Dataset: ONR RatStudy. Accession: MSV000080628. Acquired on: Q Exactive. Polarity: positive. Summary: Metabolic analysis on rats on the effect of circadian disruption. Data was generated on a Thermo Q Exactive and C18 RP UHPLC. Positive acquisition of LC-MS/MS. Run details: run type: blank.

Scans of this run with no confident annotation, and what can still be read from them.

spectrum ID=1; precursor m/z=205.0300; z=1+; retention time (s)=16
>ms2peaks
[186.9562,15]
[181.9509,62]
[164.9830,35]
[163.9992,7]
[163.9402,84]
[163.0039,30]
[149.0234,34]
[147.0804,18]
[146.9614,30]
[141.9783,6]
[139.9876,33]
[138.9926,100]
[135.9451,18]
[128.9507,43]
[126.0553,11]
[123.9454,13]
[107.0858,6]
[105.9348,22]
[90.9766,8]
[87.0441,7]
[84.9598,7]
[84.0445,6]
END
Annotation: Not annotated.

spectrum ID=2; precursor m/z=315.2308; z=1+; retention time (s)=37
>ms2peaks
[315.2308,10] C21H31O2+ (precursor)
[269.1905,8] C19H25O+ loss of C2H6O
[187.1118,26] C13H15O+
[150.0634,5]
[149.0596,100] C9H9O2+
[105.0334,17] C7H5O+
END
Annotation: C21H31O2+; most likely C21H30O2 as [M+H]+. No structure assigned.
Ranked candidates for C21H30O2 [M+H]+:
  Cannabichromene, CCCCCc1cc(O)c2c(c1)OC(C)(CCC=C(C)C)C=C2: 36%
  not listed: 64%

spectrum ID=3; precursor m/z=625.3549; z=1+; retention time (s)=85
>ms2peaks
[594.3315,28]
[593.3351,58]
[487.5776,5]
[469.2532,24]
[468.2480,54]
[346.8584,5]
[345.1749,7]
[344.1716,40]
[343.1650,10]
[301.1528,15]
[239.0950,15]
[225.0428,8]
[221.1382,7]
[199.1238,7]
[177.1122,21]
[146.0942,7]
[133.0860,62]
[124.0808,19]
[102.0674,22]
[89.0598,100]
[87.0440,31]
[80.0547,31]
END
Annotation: Small ions: 89.0598 C4H9O2+, 87.0440 C4H7O2+.

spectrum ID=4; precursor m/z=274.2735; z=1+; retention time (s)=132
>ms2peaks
[274.2737,100] C16H36NO2+ (precursor)
[256.2632,5] C16H34NO+ loss of H2O
[234.1857,3]
[199.9084,1]
[122.0604,2]
[106.0864,2] C4H12NO2+
[102.0915,1] C5H12NO+
[95.0856,2] C7H11+
[90.9770,1]
[88.0757,3] C4H10NO+
[80.9480,1]
END
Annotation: [M+H]+ of C16H35NO2; a weak lead is Lauryldiethanolamine, CCCCCCCCCCCCN(CCO)CCO or something close to it.
Ranked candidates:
  Lauryldiethanolamine, CCCCCCCCCCCCN(CCO)CCO as [M+H]+: 53%
  Palmitic acid, CCCCCCCCCCCCCCCC(=O)O as [M+NH4]+: 26%
  Methyl pentadecanoate, CCCCCCCCCCCCCCC(=O)OC as [M+NH4]+: 3%
  not listed: 18%

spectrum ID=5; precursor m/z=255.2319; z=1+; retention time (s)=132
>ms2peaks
[239.1483,58]
[237.1853,17]
[219.2107,65] C16H27+ loss of 2 H2O
[214.2512,20]
[195.1377,100]
[167.1427,21] C11H19O+ loss of C5H12O
[149.1326,49]
[135.1168,26] C10H15+
[133.0862,30]
[125.0958,17] C8H13O+
[123.1170,19] C9H15+
[121.1010,28] C9H13+
[109.1012,60] C8H13+
[107.0857,49] C8H11+
[97.1012,58] C7H13+
[95.0855,77] C7H11+
[89.0597,23]
[87.0439,18] C4H7O2+
[85.1013,26] C6H13+
[85.0645,18] C5H9O+
[83.0855,73] C6H11+
[81.0699,57] C6H9+
END
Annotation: The ion is C16H31O2+.

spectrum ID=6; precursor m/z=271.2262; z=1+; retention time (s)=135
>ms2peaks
[271.2277,68] C16H31O3+ (precursor)
[254.2473,51]
[230.1402,26]
[217.1948,49] C16H25+ loss of 3 H2O
[195.1375,27]
[153.1267,18] C10H17O+
[135.1172,19] C10H15+
[135.0026,85]
[133.1009,23] C10H13+
[124.0865,41]
[123.1169,53] C9H15+
[121.1010,24] C9H13+
[113.0961,70] C7H13O+
[111.1168,23] C8H15+
[109.1010,94] C8H13+
[99.0803,61] C6H11O+
[97.1012,74] C7H13+
[95.0854,100] C7H11+
[93.0697,23] C7H9+
[85.1013,71] C6H13+
[83.0856,70] C6H11+
[81.0701,73] C6H9+
END
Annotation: C16H31O3+; most likely C16H30O3 as [M+H]+. No structure assigned.

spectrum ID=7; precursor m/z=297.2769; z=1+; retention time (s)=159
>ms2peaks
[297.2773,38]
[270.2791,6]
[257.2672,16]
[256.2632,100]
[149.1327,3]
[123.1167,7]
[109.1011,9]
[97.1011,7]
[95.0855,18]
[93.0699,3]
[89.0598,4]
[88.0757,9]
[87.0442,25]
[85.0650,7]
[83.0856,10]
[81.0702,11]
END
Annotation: The ion is C19H37O2+. Much of the strong signal is not assigned to this ion.

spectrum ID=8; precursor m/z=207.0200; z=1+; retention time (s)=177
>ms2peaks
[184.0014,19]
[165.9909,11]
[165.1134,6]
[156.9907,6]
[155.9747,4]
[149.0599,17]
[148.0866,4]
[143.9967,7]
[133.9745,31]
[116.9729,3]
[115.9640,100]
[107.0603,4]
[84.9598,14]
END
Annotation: Likely inorganic or metal-containing ion. A better scan would help confirm this.

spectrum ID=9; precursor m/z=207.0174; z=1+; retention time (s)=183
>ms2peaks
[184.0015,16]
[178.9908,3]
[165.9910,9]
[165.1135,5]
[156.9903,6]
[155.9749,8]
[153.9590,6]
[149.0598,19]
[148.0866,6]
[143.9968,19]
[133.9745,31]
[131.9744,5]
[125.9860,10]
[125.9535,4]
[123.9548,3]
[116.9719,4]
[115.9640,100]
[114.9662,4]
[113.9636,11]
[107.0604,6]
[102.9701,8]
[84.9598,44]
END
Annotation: Likely inorganic or metal-containing ion.

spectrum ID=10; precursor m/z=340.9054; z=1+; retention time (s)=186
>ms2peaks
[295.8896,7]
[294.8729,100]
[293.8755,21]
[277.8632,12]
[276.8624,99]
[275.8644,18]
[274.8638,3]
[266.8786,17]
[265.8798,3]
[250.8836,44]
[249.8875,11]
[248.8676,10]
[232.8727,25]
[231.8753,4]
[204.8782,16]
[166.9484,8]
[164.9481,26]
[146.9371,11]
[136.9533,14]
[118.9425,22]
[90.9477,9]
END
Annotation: Likely inorganic or metal-containing ion.

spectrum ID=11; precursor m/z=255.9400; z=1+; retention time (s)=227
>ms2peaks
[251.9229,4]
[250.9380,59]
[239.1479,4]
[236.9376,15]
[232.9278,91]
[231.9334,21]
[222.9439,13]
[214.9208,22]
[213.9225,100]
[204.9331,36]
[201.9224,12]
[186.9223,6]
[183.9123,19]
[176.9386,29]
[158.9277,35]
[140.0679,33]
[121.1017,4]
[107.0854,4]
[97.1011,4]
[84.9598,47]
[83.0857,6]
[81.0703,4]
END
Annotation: Likely inorganic or metal-containing ion.

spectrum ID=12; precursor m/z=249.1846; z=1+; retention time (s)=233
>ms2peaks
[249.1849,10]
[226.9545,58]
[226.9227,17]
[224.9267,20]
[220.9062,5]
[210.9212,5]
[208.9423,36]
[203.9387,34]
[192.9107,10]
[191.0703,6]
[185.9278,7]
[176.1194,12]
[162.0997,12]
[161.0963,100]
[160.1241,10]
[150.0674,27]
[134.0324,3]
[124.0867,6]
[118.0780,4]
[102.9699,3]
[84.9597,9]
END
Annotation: C16H25O2+; most likely C16H24O2 as [M+H]+. No structure assigned. Much of the strong signal is not assigned to this ion.

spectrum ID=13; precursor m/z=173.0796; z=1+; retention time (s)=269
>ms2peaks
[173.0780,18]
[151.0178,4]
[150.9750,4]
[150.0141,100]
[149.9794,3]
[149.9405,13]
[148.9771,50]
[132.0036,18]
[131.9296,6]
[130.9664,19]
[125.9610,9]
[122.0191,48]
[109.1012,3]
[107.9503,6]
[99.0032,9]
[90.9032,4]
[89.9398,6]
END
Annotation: Tentative composition C8H13O4+. This spectrum alone may not be enough to confirm it. Much of the strong signal is not assigned to this ion.

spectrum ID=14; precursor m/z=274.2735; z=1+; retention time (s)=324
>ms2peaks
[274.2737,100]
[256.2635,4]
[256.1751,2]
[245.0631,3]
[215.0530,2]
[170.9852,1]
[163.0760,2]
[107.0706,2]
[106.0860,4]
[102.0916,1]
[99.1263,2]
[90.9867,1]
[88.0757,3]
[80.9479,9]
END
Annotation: Tentative composition C16H36NO2+.

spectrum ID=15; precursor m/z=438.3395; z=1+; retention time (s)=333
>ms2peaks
[422.3544,3]
[421.3528,10]
[394.3230,3]
[393.3206,10] C21H45O6+ loss of CH3NO
[240.1525,8]
[239.1486,66] C10H23O6+
[195.1229,5] C8H19O5+
[177.1120,14] C8H17O4+
[151.0963,7] C6H15O4+
[133.0858,68] C6H13O3+
[90.0630,4]
[89.0597,100] C4H9O2+
[85.1013,19] C6H13+
END
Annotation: Tentative composition C22H48NO7+.

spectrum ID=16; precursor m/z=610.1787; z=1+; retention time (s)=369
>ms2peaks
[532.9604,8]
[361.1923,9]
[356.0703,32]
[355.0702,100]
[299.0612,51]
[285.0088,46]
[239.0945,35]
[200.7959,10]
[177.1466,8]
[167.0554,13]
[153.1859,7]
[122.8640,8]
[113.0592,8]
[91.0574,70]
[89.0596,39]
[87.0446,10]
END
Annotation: Small ions: 89.0596 C4H9O2+, 87.0446 C4H7O2+.

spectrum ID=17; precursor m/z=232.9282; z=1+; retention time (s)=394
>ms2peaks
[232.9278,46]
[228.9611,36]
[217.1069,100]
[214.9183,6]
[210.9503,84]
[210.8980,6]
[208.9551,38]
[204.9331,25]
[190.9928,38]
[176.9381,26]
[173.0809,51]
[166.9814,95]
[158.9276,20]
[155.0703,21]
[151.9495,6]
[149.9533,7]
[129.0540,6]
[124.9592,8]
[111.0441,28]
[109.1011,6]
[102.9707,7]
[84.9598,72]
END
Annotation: Likely inorganic or metal-containing ion.

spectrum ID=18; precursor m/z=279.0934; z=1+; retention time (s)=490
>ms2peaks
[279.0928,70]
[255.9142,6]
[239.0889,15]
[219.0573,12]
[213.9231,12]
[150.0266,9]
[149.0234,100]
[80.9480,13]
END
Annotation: Tentative composition C18H16OP+. This spectrum alone may not be enough to confirm it. Much of the strong signal is not assigned to this ion.

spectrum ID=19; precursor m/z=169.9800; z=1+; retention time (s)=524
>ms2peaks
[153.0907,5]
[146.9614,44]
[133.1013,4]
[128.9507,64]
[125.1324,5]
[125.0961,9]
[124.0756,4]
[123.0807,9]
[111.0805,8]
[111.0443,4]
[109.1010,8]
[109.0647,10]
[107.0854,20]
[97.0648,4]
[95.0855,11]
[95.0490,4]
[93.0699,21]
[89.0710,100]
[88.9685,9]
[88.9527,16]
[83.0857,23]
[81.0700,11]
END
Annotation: Unknown.

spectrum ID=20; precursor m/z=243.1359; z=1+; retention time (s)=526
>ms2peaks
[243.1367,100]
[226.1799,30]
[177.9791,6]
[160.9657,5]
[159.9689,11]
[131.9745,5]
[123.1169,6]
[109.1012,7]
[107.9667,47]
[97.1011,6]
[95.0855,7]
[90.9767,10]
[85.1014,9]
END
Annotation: Small ions: 123.1169 C9H15+, 109.1012 C8H13+, 97.1011 C7H13+, 95.0855 C7H11+, 85.1014 C6H13+.

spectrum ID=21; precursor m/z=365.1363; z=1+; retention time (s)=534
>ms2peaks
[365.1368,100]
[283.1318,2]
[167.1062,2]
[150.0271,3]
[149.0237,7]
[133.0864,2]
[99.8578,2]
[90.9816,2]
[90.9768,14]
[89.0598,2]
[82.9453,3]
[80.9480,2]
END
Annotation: Small ions: 133.0864 C6H13O3+, 89.0598 C4H9O2+.

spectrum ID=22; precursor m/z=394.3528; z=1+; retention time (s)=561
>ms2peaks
[378.3299,4]
[377.3260,23] C21H45O5+ loss of NH3
[349.2928,4]
[196.1258,7]
[195.1226,70] C8H19O5+
[184.8895,7]
[177.1123,12]
[151.0965,7] C6H15O4+
[133.0859,52]
[107.0702,7] C4H11O3+
[90.9767,5]
[90.0629,4]
[89.0597,100]
[85.1012,14] C6H13+
END
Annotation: [M+NH4]+ of C21H44O5; a weak lead is 2-[2-[2-(2-tridecoxyethoxy)ethoxy]ethoxy]ethanol, CCCCCCCCCCCCCOCCOCCOCCOCCO or something close to it. A better scan would help confirm this.
Ranked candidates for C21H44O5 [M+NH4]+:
  2-[2-[2-(2-tridecoxyethoxy)ethoxy]ethoxy]ethanol, CCCCCCCCCCCCCOCCOCCOCCOCCO: 58%
  not listed: 42%
